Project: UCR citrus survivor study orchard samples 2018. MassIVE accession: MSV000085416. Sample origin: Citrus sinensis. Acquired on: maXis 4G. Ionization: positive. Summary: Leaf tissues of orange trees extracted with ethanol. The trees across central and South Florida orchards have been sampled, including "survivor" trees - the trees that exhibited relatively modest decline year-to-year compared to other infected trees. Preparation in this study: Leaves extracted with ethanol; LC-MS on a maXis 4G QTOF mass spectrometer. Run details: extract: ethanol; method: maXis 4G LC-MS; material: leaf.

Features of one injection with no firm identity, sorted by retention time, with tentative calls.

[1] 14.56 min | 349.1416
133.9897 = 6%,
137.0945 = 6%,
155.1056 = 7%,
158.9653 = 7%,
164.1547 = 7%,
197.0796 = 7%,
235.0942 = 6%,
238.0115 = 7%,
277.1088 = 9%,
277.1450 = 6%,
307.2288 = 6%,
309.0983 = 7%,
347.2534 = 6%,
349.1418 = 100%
Tentative composition C20H22NaO4+. This ion alone may not settle the call.

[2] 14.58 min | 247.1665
124.0866 = 100% C6H10N3+,
125.0858 = 8%,
148.0844 = 6%,
165.1123 = 13% C8H13N4+,
189.1145 = 9%,
206.1411 = 7%,
247.1691 = 4%
Composition C12H19N6+; not identified further. A better scan would help confirm this.

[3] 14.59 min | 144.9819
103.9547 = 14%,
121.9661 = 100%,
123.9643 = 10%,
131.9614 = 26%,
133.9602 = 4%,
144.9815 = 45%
Likely inorganic or metal-containing ion.

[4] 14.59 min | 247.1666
83.0621 = 5%,
124.0865 = 100% C6H10N3+,
125.0904 = 9%,
148.0873 = 7% C8H10N3+,
165.1154 = 3%,
206.1390 = 9% C10H16N5+,
247.1651 = 11% C12H19N6+ (precursor)
Composition C12H19N6+; not identified further. A better scan would help confirm this.

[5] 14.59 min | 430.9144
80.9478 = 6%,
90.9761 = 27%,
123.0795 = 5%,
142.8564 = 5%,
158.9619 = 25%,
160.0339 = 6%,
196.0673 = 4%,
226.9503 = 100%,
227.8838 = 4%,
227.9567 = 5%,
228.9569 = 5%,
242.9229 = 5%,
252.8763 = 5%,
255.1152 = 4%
Likely inorganic or metal-containing ion.

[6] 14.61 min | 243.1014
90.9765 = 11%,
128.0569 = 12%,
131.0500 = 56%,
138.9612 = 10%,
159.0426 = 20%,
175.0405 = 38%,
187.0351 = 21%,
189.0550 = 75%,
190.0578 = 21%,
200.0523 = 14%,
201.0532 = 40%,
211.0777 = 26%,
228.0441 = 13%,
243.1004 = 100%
Composition C15H15O3+; not identified further.

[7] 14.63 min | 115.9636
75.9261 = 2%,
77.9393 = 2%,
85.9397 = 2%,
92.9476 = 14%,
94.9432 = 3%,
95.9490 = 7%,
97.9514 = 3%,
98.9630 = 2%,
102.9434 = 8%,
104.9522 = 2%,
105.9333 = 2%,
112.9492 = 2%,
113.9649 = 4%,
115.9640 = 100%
Likely inorganic or metal-containing ion.

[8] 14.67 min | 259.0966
161.0582 = 4% C10H9O2+,
189.0552 = 4%,
200.0460 = 5% C12H8O3+•,
201.0515 = 6%,
202.0249 = 4% C11H6O4+•,
205.0486 = 9% C11H9O4+,
213.0548 = 5% C13H9O3+,
217.0517 = 6%,
227.0702 = 13% C14H11O3+,
229.0488 = 34% C13H9O4+,
230.0542 = 3%,
243.0662 = 20%,
244.0712 = 8%,
259.0969 = 100% C15H15O4+ (precursor)
C15H15O4+; most likely C15H14O4 as [M+H]+. No structure assigned. Class: Coumarins and derivatives.
Chance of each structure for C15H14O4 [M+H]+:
0.24 Xanthoxyletin, COc1c2c(cc3oc(=O)ccc13)OC(C)(C)C=C2
0.07 5-Methoxyseselin, COc1cc2c(c3oc(=O)ccc13)C=CC(C)(C)O2
0.69 other

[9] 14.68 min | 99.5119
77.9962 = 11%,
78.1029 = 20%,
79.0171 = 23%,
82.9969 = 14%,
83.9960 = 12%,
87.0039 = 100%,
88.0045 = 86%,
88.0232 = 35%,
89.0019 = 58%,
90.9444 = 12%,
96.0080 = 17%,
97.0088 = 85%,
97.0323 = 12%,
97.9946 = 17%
No annotation.

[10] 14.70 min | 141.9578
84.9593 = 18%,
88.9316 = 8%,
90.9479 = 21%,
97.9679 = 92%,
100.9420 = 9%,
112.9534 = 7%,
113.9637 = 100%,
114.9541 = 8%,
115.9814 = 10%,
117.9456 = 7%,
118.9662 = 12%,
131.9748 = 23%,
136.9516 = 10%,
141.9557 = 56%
Likely inorganic or metal-containing ion.

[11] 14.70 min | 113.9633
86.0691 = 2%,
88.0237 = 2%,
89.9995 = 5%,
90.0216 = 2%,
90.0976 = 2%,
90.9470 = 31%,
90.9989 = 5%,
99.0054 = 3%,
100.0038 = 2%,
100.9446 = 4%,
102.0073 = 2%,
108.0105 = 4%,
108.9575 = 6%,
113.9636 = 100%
Likely inorganic or metal-containing ion.

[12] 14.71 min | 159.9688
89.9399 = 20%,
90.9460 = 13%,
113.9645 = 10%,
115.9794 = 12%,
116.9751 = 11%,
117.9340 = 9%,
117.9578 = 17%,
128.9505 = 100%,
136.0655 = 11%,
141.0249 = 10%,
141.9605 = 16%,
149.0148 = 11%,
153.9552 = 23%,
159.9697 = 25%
Likely inorganic or metal-containing ion.

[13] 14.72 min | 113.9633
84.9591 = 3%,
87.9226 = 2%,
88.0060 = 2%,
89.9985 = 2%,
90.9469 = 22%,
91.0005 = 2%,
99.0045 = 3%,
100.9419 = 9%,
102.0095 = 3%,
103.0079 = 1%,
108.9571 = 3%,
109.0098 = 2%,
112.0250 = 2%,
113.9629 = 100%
Likely inorganic or metal-containing ion.

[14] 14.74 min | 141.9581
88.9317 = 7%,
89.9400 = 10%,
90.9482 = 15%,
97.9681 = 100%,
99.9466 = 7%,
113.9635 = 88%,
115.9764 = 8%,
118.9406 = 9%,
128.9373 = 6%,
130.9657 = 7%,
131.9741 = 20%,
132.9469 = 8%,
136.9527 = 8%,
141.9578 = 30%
Likely inorganic or metal-containing ion.

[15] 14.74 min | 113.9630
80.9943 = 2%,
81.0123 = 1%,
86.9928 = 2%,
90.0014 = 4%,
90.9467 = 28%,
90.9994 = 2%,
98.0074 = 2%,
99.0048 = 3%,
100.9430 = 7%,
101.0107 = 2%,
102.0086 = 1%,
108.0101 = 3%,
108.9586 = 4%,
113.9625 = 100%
Likely inorganic or metal-containing ion.

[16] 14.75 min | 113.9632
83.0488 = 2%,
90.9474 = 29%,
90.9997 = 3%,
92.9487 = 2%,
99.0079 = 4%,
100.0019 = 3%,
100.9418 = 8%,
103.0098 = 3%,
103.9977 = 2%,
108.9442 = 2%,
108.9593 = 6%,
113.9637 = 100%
Likely inorganic or metal-containing ion.

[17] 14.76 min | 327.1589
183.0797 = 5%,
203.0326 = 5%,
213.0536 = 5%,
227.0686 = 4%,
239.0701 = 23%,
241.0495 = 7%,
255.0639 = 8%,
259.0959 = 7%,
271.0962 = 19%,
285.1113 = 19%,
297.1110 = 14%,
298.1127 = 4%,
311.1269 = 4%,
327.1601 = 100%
Mass differences fit C3H6 to 285.1113, C4H8 to 271.0962, C5H8 to 259.0959. Tentative formulas, best first: C20H23O4+ (score 0.83, explains 82%). Assuming C20H23O4+: main product ions: 311.1269 C19H19O4+, 297.1110 C18H17O4+, 285.1113 C17H17O4+, 271.0962 C16H15O4+, 259.0959 C15H15O4+, 255.0639 C15H11O4+, 241.0495 C14H9O4+, 239.0701 C15H11O3+, 227.0686 C14H11O3+, 213.0536 C13H9O3+, 203.0326 C11H7O4+, 183.0797 C13H11O+.

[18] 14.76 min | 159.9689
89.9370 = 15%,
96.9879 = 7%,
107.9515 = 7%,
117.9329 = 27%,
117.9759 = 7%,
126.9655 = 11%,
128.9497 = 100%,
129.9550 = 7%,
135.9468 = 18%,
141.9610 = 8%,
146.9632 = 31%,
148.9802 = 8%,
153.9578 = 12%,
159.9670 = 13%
Likely inorganic or metal-containing ion.

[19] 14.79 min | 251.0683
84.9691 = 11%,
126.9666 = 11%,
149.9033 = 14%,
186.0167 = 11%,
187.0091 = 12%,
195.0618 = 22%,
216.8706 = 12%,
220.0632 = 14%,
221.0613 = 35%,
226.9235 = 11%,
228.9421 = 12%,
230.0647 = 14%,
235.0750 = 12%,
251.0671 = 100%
Composition C14H12NaO3+; not identified further. This ion alone may not settle the call. Much of the strong signal is not assigned to this ion.

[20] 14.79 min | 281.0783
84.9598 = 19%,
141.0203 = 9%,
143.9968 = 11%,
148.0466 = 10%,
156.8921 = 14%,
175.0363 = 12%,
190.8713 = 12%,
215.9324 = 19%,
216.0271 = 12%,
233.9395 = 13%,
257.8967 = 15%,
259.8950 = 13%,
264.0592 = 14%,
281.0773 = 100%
Tentative composition C15H14NaO4+. A better scan would help confirm this. Much of the strong signal is not assigned to this ion.

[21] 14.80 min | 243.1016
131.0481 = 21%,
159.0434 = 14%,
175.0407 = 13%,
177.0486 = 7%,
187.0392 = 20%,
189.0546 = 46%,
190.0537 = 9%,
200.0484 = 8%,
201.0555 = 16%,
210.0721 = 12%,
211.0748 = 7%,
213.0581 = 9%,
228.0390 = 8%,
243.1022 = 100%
Mass differences fit CH4O to 211.0748, C4H8 to 187.0392. Tentative formulas, best first: C15H15O3+ (score 0.61, explains 38%). Assuming C15H15O3+: assigned ions: 211.0748 C14H11O2+, 189.0546 C11H9O3+, 187.0392 C11H7O3+, 159.0434 C10H7O2+, 131.0481 C9H7O+.

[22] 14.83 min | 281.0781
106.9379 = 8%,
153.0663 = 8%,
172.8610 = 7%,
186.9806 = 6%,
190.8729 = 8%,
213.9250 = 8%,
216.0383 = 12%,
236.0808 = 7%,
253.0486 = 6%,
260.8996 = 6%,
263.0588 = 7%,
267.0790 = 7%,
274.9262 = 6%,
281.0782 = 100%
Tentative composition C15H14NaO4+.

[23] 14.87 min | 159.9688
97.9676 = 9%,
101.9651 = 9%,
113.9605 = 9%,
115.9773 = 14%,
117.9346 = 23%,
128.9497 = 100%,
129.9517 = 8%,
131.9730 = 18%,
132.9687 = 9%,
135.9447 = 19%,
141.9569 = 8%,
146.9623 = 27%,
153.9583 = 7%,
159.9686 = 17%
Likely inorganic or metal-containing ion.

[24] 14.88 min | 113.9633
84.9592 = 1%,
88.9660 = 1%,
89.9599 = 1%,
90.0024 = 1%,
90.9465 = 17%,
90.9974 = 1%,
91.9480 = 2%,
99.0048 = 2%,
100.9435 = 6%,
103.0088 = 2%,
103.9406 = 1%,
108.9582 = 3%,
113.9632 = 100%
Likely inorganic or metal-containing ion.

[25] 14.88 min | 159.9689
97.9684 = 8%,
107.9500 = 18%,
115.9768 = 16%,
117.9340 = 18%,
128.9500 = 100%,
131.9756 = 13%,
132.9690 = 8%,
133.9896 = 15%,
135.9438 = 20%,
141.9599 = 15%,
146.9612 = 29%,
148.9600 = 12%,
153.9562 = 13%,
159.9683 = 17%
Likely inorganic or metal-containing ion.

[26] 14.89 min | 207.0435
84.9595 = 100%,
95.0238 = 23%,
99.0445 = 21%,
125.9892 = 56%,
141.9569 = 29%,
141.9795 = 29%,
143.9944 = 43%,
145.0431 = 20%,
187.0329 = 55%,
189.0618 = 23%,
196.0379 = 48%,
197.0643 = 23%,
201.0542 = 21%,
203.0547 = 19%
By mass alone: 99.0445 C5H7O2+.

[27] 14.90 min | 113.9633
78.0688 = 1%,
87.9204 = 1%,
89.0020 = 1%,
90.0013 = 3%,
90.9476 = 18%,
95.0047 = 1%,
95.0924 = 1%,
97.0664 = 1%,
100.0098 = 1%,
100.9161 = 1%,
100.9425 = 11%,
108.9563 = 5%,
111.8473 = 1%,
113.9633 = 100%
Likely inorganic or metal-containing ion.

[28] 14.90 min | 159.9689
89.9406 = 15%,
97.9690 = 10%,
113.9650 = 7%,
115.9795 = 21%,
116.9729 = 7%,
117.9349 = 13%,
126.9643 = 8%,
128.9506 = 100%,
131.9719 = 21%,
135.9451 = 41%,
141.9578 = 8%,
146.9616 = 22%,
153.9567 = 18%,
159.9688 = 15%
Likely inorganic or metal-containing ion.

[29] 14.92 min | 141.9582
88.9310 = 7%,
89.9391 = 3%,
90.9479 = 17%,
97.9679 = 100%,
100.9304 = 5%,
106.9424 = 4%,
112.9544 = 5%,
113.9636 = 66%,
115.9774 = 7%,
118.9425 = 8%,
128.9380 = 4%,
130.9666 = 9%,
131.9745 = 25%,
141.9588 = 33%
Likely inorganic or metal-containing ion.
